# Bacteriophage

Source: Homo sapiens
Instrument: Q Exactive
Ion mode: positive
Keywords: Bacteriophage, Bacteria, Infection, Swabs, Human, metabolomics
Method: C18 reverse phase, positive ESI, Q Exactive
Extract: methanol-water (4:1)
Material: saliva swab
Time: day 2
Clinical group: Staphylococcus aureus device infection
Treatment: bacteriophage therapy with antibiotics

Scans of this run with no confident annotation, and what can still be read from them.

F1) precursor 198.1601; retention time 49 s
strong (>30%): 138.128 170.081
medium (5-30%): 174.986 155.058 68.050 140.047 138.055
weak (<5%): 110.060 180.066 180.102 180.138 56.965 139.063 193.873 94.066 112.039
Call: Small ions: 138.128 C9H16N+, 68.050 C4H6N+.

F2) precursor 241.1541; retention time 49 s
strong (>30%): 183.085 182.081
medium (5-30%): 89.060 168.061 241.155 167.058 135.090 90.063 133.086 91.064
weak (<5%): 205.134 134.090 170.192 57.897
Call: Losses from the precursor: C3H9N to 182.081. Small ions: 133.086 C6H13O3+, 89.060 C4H9O2+. Possible markers: 89.060 (polyethylene glycol unit).

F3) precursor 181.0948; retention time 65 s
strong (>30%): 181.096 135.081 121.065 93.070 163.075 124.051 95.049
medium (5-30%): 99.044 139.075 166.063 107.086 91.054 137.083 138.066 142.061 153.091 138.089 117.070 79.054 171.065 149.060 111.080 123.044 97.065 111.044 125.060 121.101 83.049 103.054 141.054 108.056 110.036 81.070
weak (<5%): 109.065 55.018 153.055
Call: Losses from the precursor: HNCO to 138.089. Small ions: 138.066 C6H8N3O+, 137.083 C6H9N4+, 124.051 C5H6N3O+, 111.080 C7H11O+, 108.056 C5H6N3+, 99.044 C5H7O2+, 97.065 C6H9O+, 83.049 C5H7O+, 81.070 C6H9+, 55.018 C3H3O+.

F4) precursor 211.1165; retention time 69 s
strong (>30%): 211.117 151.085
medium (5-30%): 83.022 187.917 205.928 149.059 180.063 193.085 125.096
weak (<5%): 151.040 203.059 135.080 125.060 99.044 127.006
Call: Small ions: 125.096 C8H13O+.

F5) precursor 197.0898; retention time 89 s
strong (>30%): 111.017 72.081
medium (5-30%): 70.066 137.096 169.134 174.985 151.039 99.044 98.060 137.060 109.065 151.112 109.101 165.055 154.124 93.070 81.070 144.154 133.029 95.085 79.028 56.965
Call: Small ions: 99.044 C5H7O2+, 98.060 C5H8NO+, 95.085 C7H11+, 72.081 C4H10N+, 70.066 C4H8N+. Possible markers: 70.066 (proline immonium).

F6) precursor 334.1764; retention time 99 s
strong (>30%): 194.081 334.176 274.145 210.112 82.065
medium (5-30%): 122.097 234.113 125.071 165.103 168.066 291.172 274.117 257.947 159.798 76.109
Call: Likely formula C17H23N3O4 ([M+H]+, ion C17H24N3O4+). Confidence 0.84.
Assigned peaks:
- m/z 82.065 C5H8N+
- m/z 122.097 C8H12N+
- m/z 125.071 C6H9N2O+
- m/z 165.103 C9H13N2O+
- m/z 168.066 C8H10NO3+
- m/z 194.081 C10H12NO3+
- m/z 210.112 C11H16NO3+
- m/z 234.113 C13H16NO3+
- m/z 274.145 C16H20NO3+ loss of CH4N2O
- m/z 334.176 C17H24N3O4+ precursor

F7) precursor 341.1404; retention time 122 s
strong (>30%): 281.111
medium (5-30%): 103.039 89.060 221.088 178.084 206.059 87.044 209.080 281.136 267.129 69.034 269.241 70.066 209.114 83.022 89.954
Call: Small ions: 103.039 C4H7O3+, 89.060 C4H9O2+, 87.044 C4H7O2+, 70.066 C4H8N+, 69.034 C4H5O+. Possible markers: 89.060 (polyethylene glycol unit).

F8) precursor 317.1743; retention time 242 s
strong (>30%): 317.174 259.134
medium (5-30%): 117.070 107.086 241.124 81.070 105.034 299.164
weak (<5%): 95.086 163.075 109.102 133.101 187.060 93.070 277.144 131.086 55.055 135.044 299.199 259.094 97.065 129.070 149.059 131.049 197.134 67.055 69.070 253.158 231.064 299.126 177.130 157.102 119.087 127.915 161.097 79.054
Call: Losses from the precursor: H2O to 299.164. Candidate ion formulas, none certain: C19H25O4+ 0.89. If right, neutral C19H24O4, [M+H]+. Under C19H25O4+: fragments: 299.164 C19H23O3+, 277.144 C16H21O4+, 259.134 C16H19O3+, 163.075 C10H11O2+, 161.097 C11H13O+, 157.102 C12H13+, 149.059 C9H9O2+, 135.044 C8H7O2+, 133.101 C10H13+, 131.086 C10H11+, 131.049 C9H7O+, 129.070 C10H9+, 119.087 C9H11+, 117.070 C9H9+, 109.102 C8H13+, 107.086 C8H11+, 105.034 C7H5O+, 97.065 C6H9O+, 95.086 C7H11+, 93.070 C7H9+, 81.070 C6H9+, 79.054 C6H7+, 69.070 C5H9+, 67.055 C5H7+, 55.055 C4H7+.
